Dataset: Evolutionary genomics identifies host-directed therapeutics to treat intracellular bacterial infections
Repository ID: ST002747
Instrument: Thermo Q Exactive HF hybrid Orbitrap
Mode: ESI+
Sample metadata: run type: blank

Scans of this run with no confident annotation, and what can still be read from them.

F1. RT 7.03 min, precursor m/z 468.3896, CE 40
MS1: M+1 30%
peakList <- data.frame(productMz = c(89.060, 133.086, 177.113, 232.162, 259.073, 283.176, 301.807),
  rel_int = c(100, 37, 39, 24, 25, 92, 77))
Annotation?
Ion C24H54NO7+, likely [M+NH4]+ of C24H50O7; structure open. Estimated probability 0.74.
Annotated peaks: 283.176: C12H27O7+ (loss of C12H27N)
Chance of each structure for C24H50O7 [M+NH4]+: Hexaethylene glycol monododecyl ether, CCCCCCCCCCCCOCCOCCOCCOCCOCCOCCO: 0.14; CCCCCCCCCCC(C)OCCOCCOCCOCCOCCOCCO (in silico): 0.10; CC(C)CC(C)CC(CC(C)C)OCCOCCOCCOCCOCCOCCO: 0.05; something else: 0.71

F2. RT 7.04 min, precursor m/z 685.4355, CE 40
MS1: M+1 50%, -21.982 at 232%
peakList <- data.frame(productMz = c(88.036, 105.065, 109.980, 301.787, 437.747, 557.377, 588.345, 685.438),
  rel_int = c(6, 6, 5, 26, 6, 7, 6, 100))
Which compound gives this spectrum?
The ion is C42H63NaO4P+. Another ion of the same compound would help confirm this.

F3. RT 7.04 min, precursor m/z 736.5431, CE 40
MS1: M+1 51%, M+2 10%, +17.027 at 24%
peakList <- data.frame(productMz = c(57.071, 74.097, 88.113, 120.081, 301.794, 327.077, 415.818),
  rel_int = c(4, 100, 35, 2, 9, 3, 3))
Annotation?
Low-mass fragments fit 88.113 C5H14N+, 74.097 C4H12N+.

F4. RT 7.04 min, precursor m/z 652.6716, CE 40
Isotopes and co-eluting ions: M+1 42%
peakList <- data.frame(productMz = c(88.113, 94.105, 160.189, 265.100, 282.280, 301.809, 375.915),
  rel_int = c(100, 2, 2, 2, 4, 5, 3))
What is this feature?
Low-mass fragments fit 88.113 C5H14N+. Tentative formulas, best first: C41H86N3O2+, score 0.29.

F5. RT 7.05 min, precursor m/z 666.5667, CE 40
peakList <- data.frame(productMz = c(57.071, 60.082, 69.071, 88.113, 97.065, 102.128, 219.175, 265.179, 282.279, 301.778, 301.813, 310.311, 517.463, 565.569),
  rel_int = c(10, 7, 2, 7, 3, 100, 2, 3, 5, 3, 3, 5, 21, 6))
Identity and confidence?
Low-mass fragments fit 102.128 C6H16N+, 88.113 C5H14N+. The spectrum may be mixed.

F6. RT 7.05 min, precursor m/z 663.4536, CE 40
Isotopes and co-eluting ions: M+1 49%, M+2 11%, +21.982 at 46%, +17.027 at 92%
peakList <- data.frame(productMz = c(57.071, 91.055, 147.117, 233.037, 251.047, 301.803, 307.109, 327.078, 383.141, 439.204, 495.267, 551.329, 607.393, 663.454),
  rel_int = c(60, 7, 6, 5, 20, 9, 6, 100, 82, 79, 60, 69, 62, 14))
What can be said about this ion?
Low-mass fragments fit 91.055 C7H7+.

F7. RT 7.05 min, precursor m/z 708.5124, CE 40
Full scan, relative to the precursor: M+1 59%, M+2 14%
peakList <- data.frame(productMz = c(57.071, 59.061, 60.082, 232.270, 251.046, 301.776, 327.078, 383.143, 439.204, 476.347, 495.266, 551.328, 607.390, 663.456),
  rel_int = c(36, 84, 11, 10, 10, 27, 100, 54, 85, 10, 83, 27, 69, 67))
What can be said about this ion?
Low-mass fragments fit 60.082 C3H10N+.

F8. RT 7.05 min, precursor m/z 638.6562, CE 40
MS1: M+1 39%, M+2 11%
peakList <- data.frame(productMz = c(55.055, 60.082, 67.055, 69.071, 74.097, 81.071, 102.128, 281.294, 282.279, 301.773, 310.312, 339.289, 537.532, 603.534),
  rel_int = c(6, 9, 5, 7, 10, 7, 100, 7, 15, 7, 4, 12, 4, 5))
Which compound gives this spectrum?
Low-mass fragments fit 102.128 C6H16N+, 81.071 C6H9+, 74.097 C4H12N+, 69.071 C5H9+, 67.055 C5H7+, 60.082 C3H10N+. Tentative formulas, best first: C40H84N3O2+, score 0.17.

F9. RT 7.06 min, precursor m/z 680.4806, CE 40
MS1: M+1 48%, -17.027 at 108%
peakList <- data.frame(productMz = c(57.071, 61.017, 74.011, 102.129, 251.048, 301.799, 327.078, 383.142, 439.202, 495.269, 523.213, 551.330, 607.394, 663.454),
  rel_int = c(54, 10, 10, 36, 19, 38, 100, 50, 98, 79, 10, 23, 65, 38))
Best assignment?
Ion formula probably C42H67NO4P+.

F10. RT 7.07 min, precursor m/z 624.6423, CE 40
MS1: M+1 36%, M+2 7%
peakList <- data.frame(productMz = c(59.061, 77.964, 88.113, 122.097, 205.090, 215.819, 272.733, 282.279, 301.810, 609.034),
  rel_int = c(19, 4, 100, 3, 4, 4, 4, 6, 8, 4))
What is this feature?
Low-mass fragments fit 88.113 C5H14N+. Tentative formulas, best first: C44H82N+, score 0.11.

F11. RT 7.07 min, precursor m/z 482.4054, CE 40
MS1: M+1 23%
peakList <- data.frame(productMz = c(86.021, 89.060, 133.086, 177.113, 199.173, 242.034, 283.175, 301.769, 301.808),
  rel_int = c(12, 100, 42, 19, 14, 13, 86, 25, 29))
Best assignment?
The ion is C25H56NO7+. This scan alone may not settle the call.

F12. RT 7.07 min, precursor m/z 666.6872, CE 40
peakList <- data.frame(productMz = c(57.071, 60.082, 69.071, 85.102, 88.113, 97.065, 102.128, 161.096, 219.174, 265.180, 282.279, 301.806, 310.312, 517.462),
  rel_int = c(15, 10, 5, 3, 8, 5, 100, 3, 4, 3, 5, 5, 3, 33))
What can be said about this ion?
Low-mass fragments fit 102.128 C6H16N+, 88.113 C5H14N+, 60.082 C3H10N+. The spectrum may be mixed.

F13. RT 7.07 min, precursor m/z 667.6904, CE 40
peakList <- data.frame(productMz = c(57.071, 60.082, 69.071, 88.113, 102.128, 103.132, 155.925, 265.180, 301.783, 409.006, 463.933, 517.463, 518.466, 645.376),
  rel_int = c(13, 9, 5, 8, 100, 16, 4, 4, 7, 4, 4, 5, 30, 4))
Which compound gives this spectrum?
Low-mass fragments fit 102.128 C6H16N+, 88.113 C5H14N+. The spectrum may be mixed.

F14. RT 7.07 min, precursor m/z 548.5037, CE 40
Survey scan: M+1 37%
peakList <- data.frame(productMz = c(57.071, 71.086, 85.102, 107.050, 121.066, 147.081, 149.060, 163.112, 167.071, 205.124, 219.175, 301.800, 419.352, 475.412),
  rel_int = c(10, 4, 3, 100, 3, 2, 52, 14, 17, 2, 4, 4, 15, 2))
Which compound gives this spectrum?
Likely Irganox 1076, CCCCCCCCCCCCCCCCCCOC(=O)CCc1cc(C(C)(C)C)c(O)c(C(C)(C)C)c1 or a close isomer (C35H62O3, [M+NH4]+). Estimated probability 0.82.
Annotated peaks: 167.071: C9H11O3+; 163.112: C11H15O+; 149.060: C9H9O2+; 107.050: C7H7O+; 71.086: C5H11+; 57.071: C4H9+
Chance of each structure for C35H62O3 [M+NH4]+: Irganox 1076, CCCCCCCCCCCCCCCCCCOC(=O)CCc1cc(C(C)(C)C)c(O)c(C(C)(C)C)c1: 0.82; something else: 0.18

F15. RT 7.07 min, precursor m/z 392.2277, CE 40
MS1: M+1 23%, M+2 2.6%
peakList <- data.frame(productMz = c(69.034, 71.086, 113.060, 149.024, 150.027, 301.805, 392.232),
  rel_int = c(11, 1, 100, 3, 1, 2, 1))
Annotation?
Tentatively C=C(C)C(=O)OCCOCCOCCOCCOCCOC(=O)C(=C)C (C18H30O8, [M+NH4]+). Estimated probability 0.68.
Annotated peaks: 392.232: precursor; 113.060: C6H9O2+; 69.034: C4H5O+
Chance of each structure for C18H30O8 [M+NH4]+: C=C(C)C(=O)OCCOCCOCCOCCOCCOC(=O)C(=C)C: 0.68; something else: 0.32

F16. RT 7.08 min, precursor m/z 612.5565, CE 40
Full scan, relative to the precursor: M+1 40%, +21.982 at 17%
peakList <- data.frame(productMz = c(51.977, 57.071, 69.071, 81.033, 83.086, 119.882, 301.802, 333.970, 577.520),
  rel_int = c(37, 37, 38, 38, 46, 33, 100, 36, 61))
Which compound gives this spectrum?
Ion formula probably C37H74NO5+.

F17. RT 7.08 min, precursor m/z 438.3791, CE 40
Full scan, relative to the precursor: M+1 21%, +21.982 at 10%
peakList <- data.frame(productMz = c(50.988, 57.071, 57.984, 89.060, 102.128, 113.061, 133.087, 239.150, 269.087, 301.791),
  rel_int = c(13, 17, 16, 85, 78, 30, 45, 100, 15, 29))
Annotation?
Ion formula probably C23H52NO6+. Estimated probability 0.75.
Annotated peaks: 239.150: C10H23O6+ (loss of C13H29N); 113.061: C6H9O2+; 57.071: C4H9+

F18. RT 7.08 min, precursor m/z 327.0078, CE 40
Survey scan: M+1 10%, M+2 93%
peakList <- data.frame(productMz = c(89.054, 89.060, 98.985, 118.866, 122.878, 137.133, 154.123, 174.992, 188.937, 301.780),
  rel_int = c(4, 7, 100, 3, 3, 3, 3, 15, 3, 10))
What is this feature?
Ion formula probably C9H19Cl3O4P+. This scan alone may not settle the call. Estimated probability 0.86.
Chance of each structure for C9H18Cl3O4P [M+H]+: Tris(1-chloro-2-propyl)phosphate, CC(CCl)OP(=O)(OC(C)CCl)OC(C)CCl: 0.28; Tris(2-chloropropyl) phosphate, CC(Cl)COP(=O)(OCC(C)Cl)OCC(C)Cl: 0.03; something else: 0.69

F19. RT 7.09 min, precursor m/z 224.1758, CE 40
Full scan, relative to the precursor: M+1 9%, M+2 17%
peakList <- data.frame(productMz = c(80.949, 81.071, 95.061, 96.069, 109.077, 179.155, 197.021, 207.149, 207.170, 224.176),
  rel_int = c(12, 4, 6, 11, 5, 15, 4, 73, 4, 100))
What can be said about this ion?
Ion formula probably C12H22N3O+. The call may need more than this one scan.

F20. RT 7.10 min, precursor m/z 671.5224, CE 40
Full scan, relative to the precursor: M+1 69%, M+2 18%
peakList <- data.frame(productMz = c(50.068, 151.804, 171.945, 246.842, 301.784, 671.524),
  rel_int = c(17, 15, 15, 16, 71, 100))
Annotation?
Reads as inorganic or metal-containing ion. Estimated probability 0.65.

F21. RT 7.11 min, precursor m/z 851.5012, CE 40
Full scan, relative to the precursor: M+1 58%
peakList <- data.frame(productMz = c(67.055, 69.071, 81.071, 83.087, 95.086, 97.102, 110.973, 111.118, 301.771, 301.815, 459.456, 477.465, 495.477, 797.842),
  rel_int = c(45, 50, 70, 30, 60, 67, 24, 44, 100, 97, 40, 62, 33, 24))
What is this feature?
Low-mass fragments fit 111.118 C8H15+, 97.102 C7H13+, 95.086 C7H11+, 81.071 C6H9+, 69.071 C5H9+, 67.055 C5H7+.

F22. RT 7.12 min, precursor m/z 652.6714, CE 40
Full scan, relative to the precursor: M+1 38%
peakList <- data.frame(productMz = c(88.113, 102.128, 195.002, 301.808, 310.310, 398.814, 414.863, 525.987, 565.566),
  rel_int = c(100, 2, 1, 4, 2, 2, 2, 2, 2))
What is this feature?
Low-mass fragments fit 88.113 C5H14N+. Tentative formulas, best first: C41H86N3O2+, score 0.54.

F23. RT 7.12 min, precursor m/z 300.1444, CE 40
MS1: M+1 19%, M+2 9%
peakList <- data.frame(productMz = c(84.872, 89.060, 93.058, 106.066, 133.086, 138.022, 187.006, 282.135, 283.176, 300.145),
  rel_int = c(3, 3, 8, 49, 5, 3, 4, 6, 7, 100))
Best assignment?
Neutral losses: H2O to 282.135. Tentative formulas, best first: C14H22NO6+, score 0.79. If right, neutral C14H21NO6, [M+H]+. Under C14H22NO6+: peaks explained: 282.135 C14H20NO5+, 133.086 C6H13O3+, 106.066 C7H8N+, 89.060 C4H9O2+.

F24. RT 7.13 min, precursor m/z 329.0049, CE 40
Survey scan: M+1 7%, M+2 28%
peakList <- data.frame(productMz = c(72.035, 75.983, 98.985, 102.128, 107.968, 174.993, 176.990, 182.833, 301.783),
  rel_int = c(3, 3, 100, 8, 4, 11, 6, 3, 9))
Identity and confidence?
Ion formula probably C9H19Cl3O4P+. The selected precursor is its M+2 isotope peak.

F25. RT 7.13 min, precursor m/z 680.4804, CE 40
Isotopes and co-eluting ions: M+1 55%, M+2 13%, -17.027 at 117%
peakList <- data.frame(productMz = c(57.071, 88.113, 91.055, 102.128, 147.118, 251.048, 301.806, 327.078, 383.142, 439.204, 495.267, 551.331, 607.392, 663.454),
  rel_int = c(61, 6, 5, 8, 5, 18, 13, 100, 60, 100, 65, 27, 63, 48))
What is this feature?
Ion formula probably C42H67NO4P+.

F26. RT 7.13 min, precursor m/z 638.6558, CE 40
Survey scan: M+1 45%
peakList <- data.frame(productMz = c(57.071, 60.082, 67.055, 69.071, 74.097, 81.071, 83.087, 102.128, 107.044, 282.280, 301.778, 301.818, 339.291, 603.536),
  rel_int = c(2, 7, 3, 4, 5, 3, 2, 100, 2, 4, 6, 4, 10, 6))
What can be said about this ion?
Low-mass fragments fit 102.128 C6H16N+. Tentative formulas, best first: C40H84N3O2+, score 0.29.

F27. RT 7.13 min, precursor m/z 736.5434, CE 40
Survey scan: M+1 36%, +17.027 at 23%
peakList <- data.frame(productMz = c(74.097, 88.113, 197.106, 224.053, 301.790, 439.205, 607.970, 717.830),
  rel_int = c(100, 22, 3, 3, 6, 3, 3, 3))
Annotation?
Low-mass fragments fit 88.113 C5H14N+, 74.097 C4H12N+.

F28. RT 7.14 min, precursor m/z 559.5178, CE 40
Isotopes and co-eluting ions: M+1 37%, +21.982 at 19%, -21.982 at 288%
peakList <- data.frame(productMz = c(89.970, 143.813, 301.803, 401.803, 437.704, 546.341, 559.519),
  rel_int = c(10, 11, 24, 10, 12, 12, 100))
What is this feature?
Reads as inorganic or metal-containing ion. Estimated probability 0.65.

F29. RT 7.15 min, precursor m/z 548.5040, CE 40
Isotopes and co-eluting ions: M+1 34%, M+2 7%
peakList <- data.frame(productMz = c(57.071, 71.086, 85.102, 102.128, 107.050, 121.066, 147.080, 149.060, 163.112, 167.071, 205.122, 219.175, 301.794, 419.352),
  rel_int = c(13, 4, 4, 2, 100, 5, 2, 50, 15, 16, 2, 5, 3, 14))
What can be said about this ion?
Likely Irganox 1076, CCCCCCCCCCCCCCCCCCOC(=O)CCc1cc(C(C)(C)C)c(O)c(C(C)(C)C)c1 or a close isomer (C35H62O3, [M+NH4]+). Estimated probability 0.82.
Annotated peaks: 219.175: C15H23O+; 167.071: C9H11O3+; 149.060: C9H9O2+; 121.066: C8H9O+; 107.050: C7H7O+; 85.102: C6H13+; 57.071: C4H9+
Chance of each structure for C35H62O3 [M+NH4]+: Irganox 1076, CCCCCCCCCCCCCCCCCCOC(=O)CCc1cc(C(C)(C)C)c(O)c(C(C)(C)C)c1: 0.82; something else: 0.18
